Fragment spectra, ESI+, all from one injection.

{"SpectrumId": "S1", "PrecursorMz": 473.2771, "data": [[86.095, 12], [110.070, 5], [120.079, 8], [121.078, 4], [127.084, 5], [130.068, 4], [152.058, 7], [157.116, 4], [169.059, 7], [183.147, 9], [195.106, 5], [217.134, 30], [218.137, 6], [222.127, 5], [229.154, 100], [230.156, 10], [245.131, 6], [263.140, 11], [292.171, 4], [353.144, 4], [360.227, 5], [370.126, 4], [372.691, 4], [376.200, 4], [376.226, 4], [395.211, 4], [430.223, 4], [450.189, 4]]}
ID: Ion formula probably C25H37N4O5+. A better scan would help confirm this. tR 167 s.

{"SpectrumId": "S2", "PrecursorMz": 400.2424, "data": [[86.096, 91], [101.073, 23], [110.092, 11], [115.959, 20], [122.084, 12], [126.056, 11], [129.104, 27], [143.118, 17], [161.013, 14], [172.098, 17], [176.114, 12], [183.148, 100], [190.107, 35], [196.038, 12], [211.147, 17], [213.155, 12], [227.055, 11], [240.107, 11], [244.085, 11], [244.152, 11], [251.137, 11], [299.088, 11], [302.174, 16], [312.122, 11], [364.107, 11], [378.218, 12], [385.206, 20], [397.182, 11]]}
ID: Ion formula probably C19H34N3O6+. A better scan would help confirm this. tR 161 s.
Structure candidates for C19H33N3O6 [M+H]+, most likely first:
COC(=O)CNC(=O)C(CC(C)C)NC(=O)C1CCCN1C(=O)OC(C)(C)C, p=13%
not listed, p=87%

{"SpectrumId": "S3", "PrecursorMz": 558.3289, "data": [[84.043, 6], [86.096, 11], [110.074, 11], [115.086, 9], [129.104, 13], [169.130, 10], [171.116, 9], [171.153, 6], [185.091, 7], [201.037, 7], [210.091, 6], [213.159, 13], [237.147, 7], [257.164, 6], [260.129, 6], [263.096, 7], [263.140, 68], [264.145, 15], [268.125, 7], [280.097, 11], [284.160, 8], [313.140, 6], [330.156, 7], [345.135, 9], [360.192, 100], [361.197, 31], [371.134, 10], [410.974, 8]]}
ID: Assigned ions: 371.134 C18H19N4O5+, 360.192 C19H26N3O4+, 280.097 C17H14NO3+, 263.140 C14H19N2O3+, 213.159 C11H21N2O2+, 86.096 C5H12N+. Ion formula probably C29H44N5O6+. tR 164 s.

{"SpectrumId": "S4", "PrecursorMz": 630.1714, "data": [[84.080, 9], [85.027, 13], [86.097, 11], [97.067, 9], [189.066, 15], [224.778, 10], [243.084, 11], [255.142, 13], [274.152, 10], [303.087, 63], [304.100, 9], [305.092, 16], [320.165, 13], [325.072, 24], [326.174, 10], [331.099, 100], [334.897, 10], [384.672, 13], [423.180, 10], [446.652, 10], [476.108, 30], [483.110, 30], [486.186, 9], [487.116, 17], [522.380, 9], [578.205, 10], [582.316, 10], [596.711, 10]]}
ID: By mass alone: 86.097 C5H12N+, 84.080 C5H10N+. No confident formula. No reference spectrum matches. tR 172 s.

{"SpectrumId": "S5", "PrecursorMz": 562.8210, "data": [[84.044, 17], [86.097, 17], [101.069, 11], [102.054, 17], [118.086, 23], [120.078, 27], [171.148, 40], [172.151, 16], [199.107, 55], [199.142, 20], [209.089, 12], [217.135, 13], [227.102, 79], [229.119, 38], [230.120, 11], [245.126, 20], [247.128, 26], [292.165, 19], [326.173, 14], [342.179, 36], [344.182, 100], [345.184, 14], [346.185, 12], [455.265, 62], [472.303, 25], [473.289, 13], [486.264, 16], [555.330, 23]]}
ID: By mass alone: 118.086 C5H12NO2+, 102.054 C4H8NO2+, 86.097 C5H12N+, 84.044 C4H6NO+. Often a marker: 86.097 (leucine or isoleucine immonium), 84.044 (glutamate or glutamine fragment); isomers are possible. No confident formula. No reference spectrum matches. tR 186 s.

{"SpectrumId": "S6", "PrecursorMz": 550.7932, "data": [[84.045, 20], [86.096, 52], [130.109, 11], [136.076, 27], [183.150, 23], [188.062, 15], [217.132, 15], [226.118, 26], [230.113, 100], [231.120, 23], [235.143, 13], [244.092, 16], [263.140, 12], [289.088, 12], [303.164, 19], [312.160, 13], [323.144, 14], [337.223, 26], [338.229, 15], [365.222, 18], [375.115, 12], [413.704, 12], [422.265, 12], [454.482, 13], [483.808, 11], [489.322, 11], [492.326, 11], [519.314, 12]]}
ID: By mass alone: 136.076 C8H10NO+, 86.096 C5H12N+, 84.045 C4H6NO+. Often a marker: 136.076 (tyrosine immonium), 86.096 (leucine or isoleucine immonium), 84.045 (glutamate or glutamine fragment); isomers are possible. No confident formula. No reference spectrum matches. tR 175 s.

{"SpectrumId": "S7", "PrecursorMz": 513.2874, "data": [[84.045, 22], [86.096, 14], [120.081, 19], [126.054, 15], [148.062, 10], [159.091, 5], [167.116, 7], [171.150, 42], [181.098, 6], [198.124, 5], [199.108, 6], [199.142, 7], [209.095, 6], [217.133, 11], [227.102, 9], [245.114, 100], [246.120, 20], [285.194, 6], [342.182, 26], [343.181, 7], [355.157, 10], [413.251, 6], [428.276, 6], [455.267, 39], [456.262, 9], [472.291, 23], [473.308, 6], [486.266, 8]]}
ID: By mass alone: 171.150 C9H19N2O+, 159.091 C10H11N2+, 120.081 C8H10N+, 86.096 C5H12N+, 84.045 C4H6NO+. Often a marker: 120.081 (phenylalanine immonium), 84.045 (glutamate or glutamine fragment); isomers are possible. No confident formula. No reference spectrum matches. tR 174 s.

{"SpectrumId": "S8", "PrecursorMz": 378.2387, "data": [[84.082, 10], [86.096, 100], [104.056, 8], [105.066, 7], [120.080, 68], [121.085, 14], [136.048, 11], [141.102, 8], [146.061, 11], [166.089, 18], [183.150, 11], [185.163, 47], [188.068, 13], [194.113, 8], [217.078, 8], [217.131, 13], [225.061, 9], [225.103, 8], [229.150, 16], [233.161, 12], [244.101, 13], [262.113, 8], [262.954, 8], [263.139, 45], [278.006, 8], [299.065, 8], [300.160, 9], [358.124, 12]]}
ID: Fragments: 263.139 C14H19N2O3+, 86.096 C5H12N+. Likely formula C20H31N3O4 ([M+H]+, ion C20H32N3O4+). tR 162 s.

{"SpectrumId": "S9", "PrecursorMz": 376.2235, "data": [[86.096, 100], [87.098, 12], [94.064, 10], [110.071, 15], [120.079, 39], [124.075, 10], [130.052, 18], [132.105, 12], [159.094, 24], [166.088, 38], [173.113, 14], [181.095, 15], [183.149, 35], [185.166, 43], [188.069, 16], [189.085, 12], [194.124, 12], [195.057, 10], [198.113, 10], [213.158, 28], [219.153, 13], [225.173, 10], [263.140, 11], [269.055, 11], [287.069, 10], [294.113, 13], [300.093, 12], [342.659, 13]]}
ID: Fragments: 185.166 C10H21N2O+, 183.149 C10H19N2O+, 86.096 C5H12N+. Ion formula probably C20H30N3O4+. tR 161 s.

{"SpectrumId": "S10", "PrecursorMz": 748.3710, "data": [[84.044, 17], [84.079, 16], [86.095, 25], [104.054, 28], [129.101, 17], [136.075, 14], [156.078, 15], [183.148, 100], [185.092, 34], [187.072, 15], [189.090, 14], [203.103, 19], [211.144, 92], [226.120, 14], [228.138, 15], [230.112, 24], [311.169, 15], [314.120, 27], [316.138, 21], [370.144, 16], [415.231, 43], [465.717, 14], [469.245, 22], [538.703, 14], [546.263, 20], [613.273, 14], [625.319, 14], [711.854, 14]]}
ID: Ion formula probably C35H54N7O9S+. A better scan would help confirm this. tR 180 s.
Structure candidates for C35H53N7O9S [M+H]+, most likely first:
CSCCC(NC(=O)C(NC(=O)C(N)C(C)O)C(C)O)C(=O)N1CCCC1C(=O)NC(CC(C)C)C(=O)NC(Cc1c[nH]c2ccccc12)C(=O)O, p=16%
not listed, p=84%

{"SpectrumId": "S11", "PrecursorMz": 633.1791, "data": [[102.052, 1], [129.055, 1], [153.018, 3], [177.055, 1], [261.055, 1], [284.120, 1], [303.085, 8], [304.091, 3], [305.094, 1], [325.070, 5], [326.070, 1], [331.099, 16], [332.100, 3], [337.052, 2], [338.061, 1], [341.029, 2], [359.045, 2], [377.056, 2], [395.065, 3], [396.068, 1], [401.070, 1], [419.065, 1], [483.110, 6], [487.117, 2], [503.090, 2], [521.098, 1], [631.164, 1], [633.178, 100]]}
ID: Fragments: 483.110 C19H24NaO13+, 377.056 C10H17O15+, 341.029 C17H9O8+, 337.052 C13H14NaO9+, 331.099 C12H20NaO9+, 153.018 C7H5O4+. [M+Na]+ of C28H34O15; probably Hesperidin, COc1ccc(C2CC(=O)c3c(O)cc(OC4OC(COC5OC(C)C(O)C(O)C5O)C(O)C(O)C4O)cc3O2)cc1O or a near isomer. Likely class: Flavonoids. tR 171 s.
Structure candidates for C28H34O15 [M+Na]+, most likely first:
Hesperidin, COc1ccc(C2CC(=O)c3c(O)cc(OC4OC(COC5OC(C)C(O)C(O)C5O)C(O)C(O)C4O)cc3O2)cc1O, p=30%
Neohesperidin, COc1ccc(C2CC(=O)c3c(O)cc(OC4OC(CO)C(O)C(O)C4OC4OC(C)C(O)C(O)C4O)cc3O2)cc1O, p=10%
COc1cc(C2CC(=O)c3c(O)cc(OC4OC(CO)C(O)C(O)C4OC4OC(C)C(O)C(O)C4O)cc3O2)ccc1O, p=4%
not listed, p=56%

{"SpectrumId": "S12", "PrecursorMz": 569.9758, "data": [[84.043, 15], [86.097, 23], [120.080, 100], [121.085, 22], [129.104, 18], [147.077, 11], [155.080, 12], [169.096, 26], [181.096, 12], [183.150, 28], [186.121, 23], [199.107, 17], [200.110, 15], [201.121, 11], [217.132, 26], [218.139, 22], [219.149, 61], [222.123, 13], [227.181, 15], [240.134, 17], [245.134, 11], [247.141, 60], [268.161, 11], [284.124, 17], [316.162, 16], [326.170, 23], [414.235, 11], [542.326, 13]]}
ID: By mass alone: 120.080 C8H10N+, 86.097 C5H12N+. Often a marker: 120.080 (phenylalanine immonium), 86.097 (leucine or isoleucine immonium); isomers are possible. No confident formula. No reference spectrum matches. tR 164 s.

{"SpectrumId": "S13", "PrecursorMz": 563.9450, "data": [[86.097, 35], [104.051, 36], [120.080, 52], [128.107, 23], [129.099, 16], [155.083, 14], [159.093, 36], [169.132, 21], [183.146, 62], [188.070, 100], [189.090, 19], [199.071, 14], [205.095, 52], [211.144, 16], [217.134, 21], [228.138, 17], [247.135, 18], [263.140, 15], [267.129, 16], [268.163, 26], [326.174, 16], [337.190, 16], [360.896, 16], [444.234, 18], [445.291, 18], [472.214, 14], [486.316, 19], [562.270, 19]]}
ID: By mass alone: 128.107 C7H14NO+, 120.080 C8H10N+, 86.097 C5H12N+. Often a marker: 120.080 (phenylalanine immonium), 86.097 (leucine or isoleucine immonium); isomers are possible. No confident formula. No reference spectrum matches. tR 164 s.

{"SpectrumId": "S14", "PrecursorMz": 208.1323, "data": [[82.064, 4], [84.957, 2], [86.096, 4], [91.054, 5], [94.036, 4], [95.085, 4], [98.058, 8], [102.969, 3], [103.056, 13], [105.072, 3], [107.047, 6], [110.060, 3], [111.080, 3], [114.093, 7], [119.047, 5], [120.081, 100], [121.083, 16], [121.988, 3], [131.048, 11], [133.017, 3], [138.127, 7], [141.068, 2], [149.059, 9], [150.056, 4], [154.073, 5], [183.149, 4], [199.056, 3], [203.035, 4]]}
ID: Composition C12H18NO2+; not identified further. Likely class: Carboxylic acids and derivatives. A better scan would help confirm this. tR 162 s.

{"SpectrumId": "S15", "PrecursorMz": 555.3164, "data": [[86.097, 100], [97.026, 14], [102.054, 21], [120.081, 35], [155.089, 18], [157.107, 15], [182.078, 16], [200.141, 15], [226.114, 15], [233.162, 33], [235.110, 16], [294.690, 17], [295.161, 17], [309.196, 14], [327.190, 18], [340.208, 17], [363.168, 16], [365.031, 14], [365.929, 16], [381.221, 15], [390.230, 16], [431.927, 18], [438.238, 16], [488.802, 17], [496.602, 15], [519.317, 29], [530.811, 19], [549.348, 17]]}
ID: Ion formula probably C30H43N4O6+. A better scan would help confirm this. tR 183 s.

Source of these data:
Organism or sample type: Cutibacterium acnes
Mass spectrometer: maXis
Medium: fecal culture medium with bile salts
Material: bacterial culture
Method: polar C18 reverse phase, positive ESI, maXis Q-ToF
Strain: Propionibacterium acnes HL110PA4
Time: 72 h anaerobic incubation
Extract: methanol
Dataset: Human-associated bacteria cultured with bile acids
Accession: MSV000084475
